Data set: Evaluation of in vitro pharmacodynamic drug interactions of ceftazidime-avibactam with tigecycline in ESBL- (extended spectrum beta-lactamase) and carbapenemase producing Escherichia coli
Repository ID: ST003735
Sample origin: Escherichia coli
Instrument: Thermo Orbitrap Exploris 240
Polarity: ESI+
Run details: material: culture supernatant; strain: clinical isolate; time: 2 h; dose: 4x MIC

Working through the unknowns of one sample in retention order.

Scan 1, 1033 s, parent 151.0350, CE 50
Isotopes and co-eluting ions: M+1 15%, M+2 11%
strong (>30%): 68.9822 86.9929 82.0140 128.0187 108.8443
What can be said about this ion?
Probably not a sample metabolite as such: magnesium adduct ion, MgC5H7N2O2+.

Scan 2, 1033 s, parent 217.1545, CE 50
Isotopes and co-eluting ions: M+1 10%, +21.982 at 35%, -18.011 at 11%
strong (>30%): 72.0806 [C4H10N+ (C6H11NO3 lost)]
medium (5-30%): 70.0651 [C4H8N+ (C6H13NO3 lost)] 55.0540 [C4H7+ (C6H14N2O3 lost)] 84.0804 [C5H10N+ (C5H11NO3 lost)] 167.2003 83.0044 93.9665 209.1491 59.9894
What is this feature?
Likely formula C10H20N2O3 ([M+H]+, ion C10H21N2O3+).
Possible structures for C10H20N2O3 [M+H]+ (probability): Valylvaline, CC(C)C(N)C(=O)NC(C(=O)O)C(C)C: 12% | none of these: 88%

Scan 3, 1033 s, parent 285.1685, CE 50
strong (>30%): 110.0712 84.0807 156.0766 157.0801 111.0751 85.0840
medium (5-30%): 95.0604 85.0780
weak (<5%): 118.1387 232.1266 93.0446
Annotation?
Fragments with one fitting formula: 156.0766 C6H10N3O2+, 110.0712 C5H8N3+, 95.0604 C5H7N2+, 84.0807 C5H10N+. Often a marker: 110.0712 (histidine immonium), 84.0807 (lysine or pipecolate immonium); isomers are possible. No confident formula. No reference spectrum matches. The spectrum may be mixed.

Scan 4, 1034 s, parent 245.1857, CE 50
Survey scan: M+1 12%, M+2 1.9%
strong (>30%): 86.0963 [C5H12N+ (C7H13NO3 lost)]
medium (5-30%): 70.0652 [C4H8N+ (C8H17NO3 lost)] 69.0699 [C5H9+ (C7H16N2O3 lost)] 120.0806 [C8H10N+ (C4H15NO3 lost)]
weak (<5%): 84.0807 [C5H10N+ (C7H15NO3 lost)]
Which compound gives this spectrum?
Tentatively H-Leu-Ile-OH, CCC(C)C(NC(=O)C(N)CC(C)C)C(=O)O or a related isomer (C12H24N2O3, [M+H]+).

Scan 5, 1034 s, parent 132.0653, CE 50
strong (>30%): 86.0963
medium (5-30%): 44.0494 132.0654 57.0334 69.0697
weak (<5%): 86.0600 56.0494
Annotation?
The ion is C5H10NO3+. Much of the strong signal is not assigned to this ion. The spectrum may be mixed.

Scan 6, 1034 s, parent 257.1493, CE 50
strong (>30%): 98.0962 [C6H12N+ (C6H9NO4 lost)] 98.0599 [C5H8NO+ (C7H13NO3 lost)]
medium (5-30%): 84.0808 [C5H10N+ (C7H11NO4 lost)] 70.0651 [C4H8N+ (C8H13NO4 lost)] 139.0862 [C7H11N2O+ (C5H10O3 lost)] 223.1427 227.9794 112.1124 [C7H14N+ (C5H7NO4 lost)] 155.0516
Best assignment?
Likely formula C12H20N2O4 ([M+H]+, ion C12H21N2O4+). Likely class: Carboxylic acids and derivatives. The spectrum may be mixed.
Possible structures for C12H20N2O4 [M+H]+ (probability): CCC(C)C(NC(=O)CN1CCCC1=O)C(=O)O: 10% | CC(C)CC(NC(=O)C1CCCN1C=O)C(=O)O (in silico): 6% | CCC(C)C(NC(=O)C1CCCN1C=O)C(=O)O (in silico): 5% | CC(C)CC(NC(=O)CN1CCCC1=O)C(=O)O: 3% | none of these: 76%

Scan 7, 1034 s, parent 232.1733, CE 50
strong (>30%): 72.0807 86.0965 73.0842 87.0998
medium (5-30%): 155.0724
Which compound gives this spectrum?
Tentatively ValylIsoleucine, CCC(C)C(NC(=O)C(N)C(C)C)C(=O)O or a related isomer (C11H22N2O3, [M+H]+). Likely class: Carboxylic acids and derivatives. What was isolated is the M+1 isotope of that ion.

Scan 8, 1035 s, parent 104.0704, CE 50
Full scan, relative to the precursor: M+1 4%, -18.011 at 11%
strong (>30%): 56.0494 [C3H6N+ (CH4O2 lost)] 61.0105
medium (5-30%): 58.0650 [C3H8N+ (CH2O2 lost)] 104.0705 [C4H10NO2+ (precursor)]
weak (<5%): 57.0334 [C3H5O+ (CH5NO lost)] 74.0604 [C3H8NO+ (CH2O lost)]
What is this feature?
Likely formula C4H9NO2 ([M+H]+, ion C4H10NO2+).
Possible structures for C4H9NO2 [M+H]+ (probability): (3-aminooxetan-3-yl)methanol, NC1(CO)COC1: 11% | none of these: 89%

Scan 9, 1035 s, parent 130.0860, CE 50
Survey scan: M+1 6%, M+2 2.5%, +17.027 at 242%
strong (>30%): 84.0806 [C5H10N+ (CH2O2 lost)]
medium (5-30%): 130.0862 [C6H12NO2+ (precursor)] 84.0442 [C4H6NO+ (C2H6O lost)]
weak (<5%): 56.0494
Best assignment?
Tentatively Pipecolic acid, O=C(O)C1CCCCN1 (C6H11NO2, [M+H]+). Likely class: Carboxylic acids and derivatives.
Possible structures for C6H11NO2 [M+H]+ (probability): Pipecolic acid, O=C(O)C1CCCCN1: 70% | none of these: 30%

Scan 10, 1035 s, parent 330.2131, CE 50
strong (>30%): 84.0806 [C5H10N+] 70.0651 [C4H8N+]
medium (5-30%): 130.0866 [C6H12NO2+] 225.1708 [C11H21N4O+ (C3H7NO3 lost)] 299.1826
Which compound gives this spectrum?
Best ion formula, uncertain: C14H28N5O4+.

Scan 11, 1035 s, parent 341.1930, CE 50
strong (>30%): 84.0810 [C5H10N+] 156.0775 [C6H10N3O2+ (C8H15N3O2 lost)] 110.0713 [C5H8N3+] 157.1339 [C8H17N2O+ (C6H8N4O3 lost)]
Best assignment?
Likely formula C14H24N6O4 ([M+H]+, ion C14H25N6O4+). A better scan would help confirm this.

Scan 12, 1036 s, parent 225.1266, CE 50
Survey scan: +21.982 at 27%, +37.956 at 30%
strong (>30%): 58.0651 [C3H8N+ (C5H13NO3S lost)] 84.0443 [C4H6NO+ (C4H15NO2S lost)] 168.0689 [C5H14NO3S+ (C3H7N lost)] 225.1245 [C8H21N2O3S+ (precursor)] 86.0965 [C5H12N+ (C3H9NO3S lost)]
medium (5-30%): 69.0698 [C5H9+ (C3H12N2O3S lost)]
What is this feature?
Best ion formula, uncertain: C8H21N2O3S+.
Possible structures for C8H21N2O3S [M]+ (probability): 3-aminopropyl-dimethyl-(3-sulfopropyl)azanium, C[N+](C)(CCCN)CCCS(=O)(=O)O: 24% | none of these: 76%

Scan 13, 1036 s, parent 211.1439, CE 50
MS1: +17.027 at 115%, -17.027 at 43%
strong (>30%): 70.0650 [C4H8N+ (C7H11NO2 lost)] 98.0601 [C5H8NO+ (C6H11NO lost)] 211.1438 [C11H19N2O2+ (precursor)]
medium (5-30%): 86.0967 [C5H12N+ (C6H7NO2 lost)] 55.9346
Which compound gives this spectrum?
Likely formula C11H18N2O2 ([M+H]+, ion C11H19N2O2+).
Possible structures for C11H18N2O2 [M+H]+ (probability): Cyclo(proline-leucine), CC(C)CC1NC(=O)C2CCCN2C1=O: 30% | none of these: 70%

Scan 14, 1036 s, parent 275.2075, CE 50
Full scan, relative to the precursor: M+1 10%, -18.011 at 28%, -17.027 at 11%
strong (>30%): 84.0806 [C5H10N+ (C7H17N3O3 lost)]
medium (5-30%): 98.0962 [C6H12N+ (C6H15N3O3 lost)] 169.7975 70.0652 [C4H8N+] 70.9965
Best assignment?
Likely formula C12H26N4O3 ([M+H]+, ion C12H27N4O3+). Likely class: Carboxylic acids and derivatives.

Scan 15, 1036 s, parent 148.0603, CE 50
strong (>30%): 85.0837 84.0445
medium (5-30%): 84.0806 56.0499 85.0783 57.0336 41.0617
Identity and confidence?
The ion is C5H10NO4+. The spectrum may be mixed.
